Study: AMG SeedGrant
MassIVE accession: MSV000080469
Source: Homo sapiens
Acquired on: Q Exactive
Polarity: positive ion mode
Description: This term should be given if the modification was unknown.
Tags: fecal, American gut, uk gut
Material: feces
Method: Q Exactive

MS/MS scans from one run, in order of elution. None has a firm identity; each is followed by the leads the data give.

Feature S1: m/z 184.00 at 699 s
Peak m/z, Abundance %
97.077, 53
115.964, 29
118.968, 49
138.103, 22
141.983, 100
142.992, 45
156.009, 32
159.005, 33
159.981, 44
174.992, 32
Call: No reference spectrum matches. No formula scored well.

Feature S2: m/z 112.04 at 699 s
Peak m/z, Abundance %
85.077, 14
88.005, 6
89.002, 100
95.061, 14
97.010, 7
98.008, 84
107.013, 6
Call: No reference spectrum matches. No formula scored well.

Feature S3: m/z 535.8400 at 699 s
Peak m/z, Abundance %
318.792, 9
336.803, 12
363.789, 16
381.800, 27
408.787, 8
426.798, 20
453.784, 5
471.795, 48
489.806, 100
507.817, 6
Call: Likely inorganic or metal-containing ion.

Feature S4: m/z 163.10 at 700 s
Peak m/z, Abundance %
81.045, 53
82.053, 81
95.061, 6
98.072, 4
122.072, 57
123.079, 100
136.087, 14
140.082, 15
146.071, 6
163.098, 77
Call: Possibly a dimer of the ion at 82.053. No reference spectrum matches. No formula scored well. Fragments with one fitting formula: 95.061 C5H7N2+, 81.045 C4H5N2+.

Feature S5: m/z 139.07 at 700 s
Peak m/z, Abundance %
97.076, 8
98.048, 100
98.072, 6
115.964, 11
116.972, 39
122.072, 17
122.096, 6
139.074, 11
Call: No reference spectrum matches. No formula scored well.

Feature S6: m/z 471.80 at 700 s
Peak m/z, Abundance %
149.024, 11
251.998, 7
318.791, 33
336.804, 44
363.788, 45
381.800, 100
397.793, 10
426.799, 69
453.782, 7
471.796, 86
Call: Likely inorganic or metal-containing ion.

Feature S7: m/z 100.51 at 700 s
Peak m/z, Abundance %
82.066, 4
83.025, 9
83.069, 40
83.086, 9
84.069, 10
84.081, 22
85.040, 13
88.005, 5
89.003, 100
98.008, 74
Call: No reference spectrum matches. No formula scored well.

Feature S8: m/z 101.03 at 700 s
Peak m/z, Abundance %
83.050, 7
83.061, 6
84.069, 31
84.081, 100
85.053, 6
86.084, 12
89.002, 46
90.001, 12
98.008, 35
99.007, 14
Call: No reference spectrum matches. No formula scored well.

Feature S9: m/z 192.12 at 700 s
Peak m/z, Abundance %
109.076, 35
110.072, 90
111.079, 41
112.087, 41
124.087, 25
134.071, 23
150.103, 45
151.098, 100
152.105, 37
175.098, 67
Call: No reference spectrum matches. No formula scored well.

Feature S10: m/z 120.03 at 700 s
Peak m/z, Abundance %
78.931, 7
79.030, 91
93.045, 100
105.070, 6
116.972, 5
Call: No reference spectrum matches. No formula scored well.

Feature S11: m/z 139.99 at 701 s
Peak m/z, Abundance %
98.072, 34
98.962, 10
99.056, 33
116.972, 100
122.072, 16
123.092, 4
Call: Likely inorganic or metal-containing ion. A better scan would help confirm this.

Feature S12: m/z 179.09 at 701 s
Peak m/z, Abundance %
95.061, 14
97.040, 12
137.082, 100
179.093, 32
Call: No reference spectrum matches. No formula scored well. Fragments with one fitting formula: 137.082 C6H9N4+, 97.040 C4H5N2O+, 95.061 C5H7N2+.

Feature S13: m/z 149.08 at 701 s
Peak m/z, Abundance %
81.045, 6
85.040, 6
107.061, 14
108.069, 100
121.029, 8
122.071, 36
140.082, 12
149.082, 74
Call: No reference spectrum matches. No formula scored well. Fragments with one fitting formula: 81.045 C4H5N2+.

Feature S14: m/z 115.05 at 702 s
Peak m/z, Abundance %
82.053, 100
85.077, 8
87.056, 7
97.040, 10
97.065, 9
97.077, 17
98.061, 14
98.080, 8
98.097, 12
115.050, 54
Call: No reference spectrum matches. No formula scored well. Fragments with one fitting formula: 97.040 C4H5N2O+, 87.056 C3H7N2O+.

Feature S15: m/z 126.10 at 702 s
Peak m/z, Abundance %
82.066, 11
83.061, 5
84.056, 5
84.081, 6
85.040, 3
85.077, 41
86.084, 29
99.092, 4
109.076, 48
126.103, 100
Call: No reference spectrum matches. No formula scored well.

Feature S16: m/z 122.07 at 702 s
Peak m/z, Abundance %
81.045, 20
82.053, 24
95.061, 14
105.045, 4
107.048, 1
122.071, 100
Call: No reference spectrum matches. No formula scored well. Fragments with one fitting formula: 105.045 C6H5N2+, 95.061 C5H7N2+, 81.045 C4H5N2+.

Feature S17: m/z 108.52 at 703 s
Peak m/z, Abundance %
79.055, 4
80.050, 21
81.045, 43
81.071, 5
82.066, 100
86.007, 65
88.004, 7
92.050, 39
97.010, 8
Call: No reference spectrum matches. No formula scored well.

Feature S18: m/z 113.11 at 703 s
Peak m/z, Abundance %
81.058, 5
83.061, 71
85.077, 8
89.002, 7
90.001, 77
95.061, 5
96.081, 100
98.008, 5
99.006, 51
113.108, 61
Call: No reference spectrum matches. No formula scored well.

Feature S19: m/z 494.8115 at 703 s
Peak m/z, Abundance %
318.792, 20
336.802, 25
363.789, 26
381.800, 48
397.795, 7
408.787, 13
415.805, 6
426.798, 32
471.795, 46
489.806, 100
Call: Likely inorganic or metal-containing ion.

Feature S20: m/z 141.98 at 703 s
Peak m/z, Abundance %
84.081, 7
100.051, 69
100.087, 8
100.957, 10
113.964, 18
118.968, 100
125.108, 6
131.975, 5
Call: Likely inorganic or metal-containing ion. A better scan would help confirm this.

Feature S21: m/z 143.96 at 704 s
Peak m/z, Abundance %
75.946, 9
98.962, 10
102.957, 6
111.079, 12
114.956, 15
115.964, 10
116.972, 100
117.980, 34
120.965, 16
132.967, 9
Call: Likely inorganic or metal-containing ion.

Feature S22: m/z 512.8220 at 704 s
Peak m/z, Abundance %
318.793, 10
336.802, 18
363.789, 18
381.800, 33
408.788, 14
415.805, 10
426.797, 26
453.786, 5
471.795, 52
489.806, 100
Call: Likely inorganic or metal-containing ion.

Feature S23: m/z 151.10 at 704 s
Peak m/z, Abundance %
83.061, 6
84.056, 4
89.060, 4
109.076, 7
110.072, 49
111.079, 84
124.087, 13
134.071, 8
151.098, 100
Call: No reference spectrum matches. No formula scored well. Fragments with one fitting formula: 109.076 C6H9N2+, 83.061 C4H7N2+.

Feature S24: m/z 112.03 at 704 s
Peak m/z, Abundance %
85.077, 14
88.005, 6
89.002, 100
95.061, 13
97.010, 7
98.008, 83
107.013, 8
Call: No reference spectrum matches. No formula scored well.

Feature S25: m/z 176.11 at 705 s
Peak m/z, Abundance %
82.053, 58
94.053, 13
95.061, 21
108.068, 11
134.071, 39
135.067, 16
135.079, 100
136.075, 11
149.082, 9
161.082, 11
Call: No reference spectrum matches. No formula scored well.

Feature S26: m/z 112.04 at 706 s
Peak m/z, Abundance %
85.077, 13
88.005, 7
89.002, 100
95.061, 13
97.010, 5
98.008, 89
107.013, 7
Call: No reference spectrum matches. No formula scored well.

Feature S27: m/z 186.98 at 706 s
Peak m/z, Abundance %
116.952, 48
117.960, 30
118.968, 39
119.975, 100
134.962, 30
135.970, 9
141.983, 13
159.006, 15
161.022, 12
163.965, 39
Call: Likely inorganic or metal-containing ion.

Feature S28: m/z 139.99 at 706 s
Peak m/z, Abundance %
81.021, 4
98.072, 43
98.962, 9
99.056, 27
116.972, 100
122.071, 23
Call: Likely inorganic or metal-containing ion. A better scan would help confirm this.

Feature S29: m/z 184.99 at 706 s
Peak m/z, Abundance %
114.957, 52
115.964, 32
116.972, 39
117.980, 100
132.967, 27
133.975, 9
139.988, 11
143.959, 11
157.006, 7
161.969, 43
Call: Likely inorganic or metal-containing ion.

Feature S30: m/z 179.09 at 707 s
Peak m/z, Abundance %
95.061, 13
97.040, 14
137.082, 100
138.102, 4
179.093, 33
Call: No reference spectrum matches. No formula scored well. Fragments with one fitting formula: 137.082 C6H9N4+, 97.040 C4H5N2O+, 95.061 C5H7N2+.

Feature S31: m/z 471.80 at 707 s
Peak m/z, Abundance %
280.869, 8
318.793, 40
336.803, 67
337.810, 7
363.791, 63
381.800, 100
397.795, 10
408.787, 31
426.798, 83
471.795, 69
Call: Likely inorganic or metal-containing ion.

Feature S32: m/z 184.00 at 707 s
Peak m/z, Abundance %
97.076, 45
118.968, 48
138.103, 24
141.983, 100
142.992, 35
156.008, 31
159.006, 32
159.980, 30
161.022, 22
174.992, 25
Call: Likely inorganic or metal-containing ion. A better scan would help confirm this.

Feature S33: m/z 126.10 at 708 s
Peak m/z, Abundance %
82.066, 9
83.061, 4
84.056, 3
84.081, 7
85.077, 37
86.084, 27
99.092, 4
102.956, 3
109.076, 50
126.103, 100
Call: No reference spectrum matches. No formula scored well.

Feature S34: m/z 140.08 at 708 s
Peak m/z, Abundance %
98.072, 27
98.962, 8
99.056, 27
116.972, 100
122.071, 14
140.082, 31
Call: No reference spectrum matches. No formula scored well.
